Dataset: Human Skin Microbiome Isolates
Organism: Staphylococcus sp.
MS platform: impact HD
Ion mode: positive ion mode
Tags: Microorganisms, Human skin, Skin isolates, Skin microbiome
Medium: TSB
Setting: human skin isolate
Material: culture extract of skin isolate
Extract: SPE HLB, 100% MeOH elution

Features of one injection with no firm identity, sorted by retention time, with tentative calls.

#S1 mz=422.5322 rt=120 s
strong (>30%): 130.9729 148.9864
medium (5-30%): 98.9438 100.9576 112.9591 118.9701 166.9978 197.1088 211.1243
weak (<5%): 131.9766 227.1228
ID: Reads as inorganic or metal-containing ion. Confidence 0.80.

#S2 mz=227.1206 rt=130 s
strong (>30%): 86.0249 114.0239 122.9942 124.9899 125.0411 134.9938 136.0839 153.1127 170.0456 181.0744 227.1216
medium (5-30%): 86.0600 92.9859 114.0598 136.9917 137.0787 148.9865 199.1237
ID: Small ions: 86.0600 C4H8NO+.

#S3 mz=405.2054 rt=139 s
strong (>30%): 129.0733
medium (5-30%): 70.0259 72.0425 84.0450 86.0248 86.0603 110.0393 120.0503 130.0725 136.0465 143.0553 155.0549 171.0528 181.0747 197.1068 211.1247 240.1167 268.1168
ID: Likely magnesium adduct ion: MgC14H34N2O8Na+. Confidence 0.58.

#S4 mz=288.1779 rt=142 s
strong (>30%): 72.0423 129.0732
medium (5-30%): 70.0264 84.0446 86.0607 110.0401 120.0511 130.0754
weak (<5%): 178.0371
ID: Likely magnesium adduct ion: MgC13H28O5+. Confidence 0.64.

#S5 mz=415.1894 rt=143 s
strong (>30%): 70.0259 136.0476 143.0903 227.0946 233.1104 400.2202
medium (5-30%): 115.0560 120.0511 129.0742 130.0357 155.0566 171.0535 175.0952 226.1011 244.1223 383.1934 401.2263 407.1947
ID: Unknown.

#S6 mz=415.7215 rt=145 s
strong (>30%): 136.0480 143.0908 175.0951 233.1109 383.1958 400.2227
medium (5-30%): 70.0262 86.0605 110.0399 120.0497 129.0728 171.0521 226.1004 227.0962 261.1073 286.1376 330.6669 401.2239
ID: Small ions: 86.0605 C4H8NO+.

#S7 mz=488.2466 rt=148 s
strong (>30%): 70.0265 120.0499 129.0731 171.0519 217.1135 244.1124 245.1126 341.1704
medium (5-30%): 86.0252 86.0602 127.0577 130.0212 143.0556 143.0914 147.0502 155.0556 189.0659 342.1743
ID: Small ions: 86.0602 C4H8NO+.

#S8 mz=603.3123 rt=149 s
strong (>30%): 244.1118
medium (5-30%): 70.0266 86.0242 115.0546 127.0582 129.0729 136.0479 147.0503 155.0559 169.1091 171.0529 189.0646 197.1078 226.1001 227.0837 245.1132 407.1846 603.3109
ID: Small ions: 115.0546 C9H7+.

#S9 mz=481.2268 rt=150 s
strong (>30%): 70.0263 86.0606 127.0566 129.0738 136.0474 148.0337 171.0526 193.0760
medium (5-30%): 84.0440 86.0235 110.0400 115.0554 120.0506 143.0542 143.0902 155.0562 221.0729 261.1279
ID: Small ions: 86.0235 C3H4NO2+, 84.0440 C4H6NO+. Often a marker: 84.0440 (glutamate or glutamine fragment); isomers are possible.

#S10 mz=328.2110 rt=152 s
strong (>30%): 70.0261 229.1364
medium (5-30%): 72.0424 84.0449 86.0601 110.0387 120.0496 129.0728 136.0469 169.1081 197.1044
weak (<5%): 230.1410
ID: Small ions: 169.1081 C7H13N4O+, 86.0601 C4H8NO+, 84.0449 C4H6NO+.

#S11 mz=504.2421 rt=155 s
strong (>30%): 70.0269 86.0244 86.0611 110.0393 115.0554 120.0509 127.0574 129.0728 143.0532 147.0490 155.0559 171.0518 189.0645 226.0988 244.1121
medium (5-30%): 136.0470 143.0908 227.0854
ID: Unknown.

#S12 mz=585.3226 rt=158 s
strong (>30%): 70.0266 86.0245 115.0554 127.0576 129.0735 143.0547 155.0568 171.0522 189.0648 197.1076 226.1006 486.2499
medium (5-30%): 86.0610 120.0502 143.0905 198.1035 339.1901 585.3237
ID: No annotation.

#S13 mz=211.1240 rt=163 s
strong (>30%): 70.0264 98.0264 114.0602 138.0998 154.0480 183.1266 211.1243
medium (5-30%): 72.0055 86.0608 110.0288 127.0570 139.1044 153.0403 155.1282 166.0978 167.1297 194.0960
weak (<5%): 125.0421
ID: Losses from the precursor: NH3 to 194.0960.

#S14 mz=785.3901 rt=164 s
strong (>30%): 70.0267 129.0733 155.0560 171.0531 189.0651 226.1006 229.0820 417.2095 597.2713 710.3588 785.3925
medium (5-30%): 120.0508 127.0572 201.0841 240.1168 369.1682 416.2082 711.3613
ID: No confident match or formula.

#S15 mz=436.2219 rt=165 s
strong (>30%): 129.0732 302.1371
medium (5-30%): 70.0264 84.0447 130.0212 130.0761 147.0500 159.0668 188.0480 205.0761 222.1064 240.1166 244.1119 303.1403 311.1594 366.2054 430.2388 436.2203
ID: Small ions: 159.0668 C8H7N4+, 84.0447 C4H6NO+. Often a marker: 84.0447 (glutamate or glutamine fragment); isomers are possible.

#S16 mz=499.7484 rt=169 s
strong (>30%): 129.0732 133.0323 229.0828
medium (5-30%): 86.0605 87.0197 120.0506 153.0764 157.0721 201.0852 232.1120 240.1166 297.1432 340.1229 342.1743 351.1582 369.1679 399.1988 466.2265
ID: Small ions: 86.0605 C4H8NO+.

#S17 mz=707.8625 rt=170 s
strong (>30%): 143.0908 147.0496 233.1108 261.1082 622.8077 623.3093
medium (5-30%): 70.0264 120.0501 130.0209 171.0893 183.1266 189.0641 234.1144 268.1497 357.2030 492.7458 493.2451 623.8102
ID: No confident match or formula.

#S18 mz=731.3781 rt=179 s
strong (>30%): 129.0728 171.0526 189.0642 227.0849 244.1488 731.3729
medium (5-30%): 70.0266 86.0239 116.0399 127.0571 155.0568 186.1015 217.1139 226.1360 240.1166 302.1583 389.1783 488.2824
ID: Small ions: 86.0239 C3H4NO2+.

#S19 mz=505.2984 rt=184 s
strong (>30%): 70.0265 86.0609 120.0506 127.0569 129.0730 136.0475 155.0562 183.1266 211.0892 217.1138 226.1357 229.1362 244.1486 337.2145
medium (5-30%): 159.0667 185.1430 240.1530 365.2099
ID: Small ions: 159.0667 C8H7N4+.

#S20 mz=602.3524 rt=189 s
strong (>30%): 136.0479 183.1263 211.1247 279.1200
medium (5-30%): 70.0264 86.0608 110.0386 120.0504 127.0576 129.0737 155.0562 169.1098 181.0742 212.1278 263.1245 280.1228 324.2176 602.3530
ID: Not annotated.

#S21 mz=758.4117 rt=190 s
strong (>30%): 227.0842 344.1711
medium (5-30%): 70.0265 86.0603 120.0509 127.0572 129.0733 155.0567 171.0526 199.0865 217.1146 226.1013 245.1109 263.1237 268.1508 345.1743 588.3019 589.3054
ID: Small ions: 86.0603 C4H8NO+.

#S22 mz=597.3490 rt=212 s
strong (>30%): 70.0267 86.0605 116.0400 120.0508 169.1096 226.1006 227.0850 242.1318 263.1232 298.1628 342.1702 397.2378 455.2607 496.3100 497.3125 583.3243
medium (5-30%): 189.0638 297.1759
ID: Small ions: 86.0605 C4H8NO+.

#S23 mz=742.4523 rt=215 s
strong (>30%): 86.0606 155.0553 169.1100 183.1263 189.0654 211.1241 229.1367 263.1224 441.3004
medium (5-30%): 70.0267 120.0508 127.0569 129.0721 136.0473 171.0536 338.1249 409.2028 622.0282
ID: Small ions: 86.0606 C4H8NO+.

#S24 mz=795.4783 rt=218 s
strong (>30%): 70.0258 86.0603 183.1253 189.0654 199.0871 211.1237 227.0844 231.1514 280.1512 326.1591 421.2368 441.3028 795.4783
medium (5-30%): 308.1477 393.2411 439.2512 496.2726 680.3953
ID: Small ions: 86.0603 C4H8NO+.

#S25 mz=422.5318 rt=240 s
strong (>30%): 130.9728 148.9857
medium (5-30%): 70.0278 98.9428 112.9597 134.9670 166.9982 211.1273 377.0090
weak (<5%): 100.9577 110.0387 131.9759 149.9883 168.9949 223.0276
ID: Reads as inorganic or metal-containing ion. Confidence 0.80.
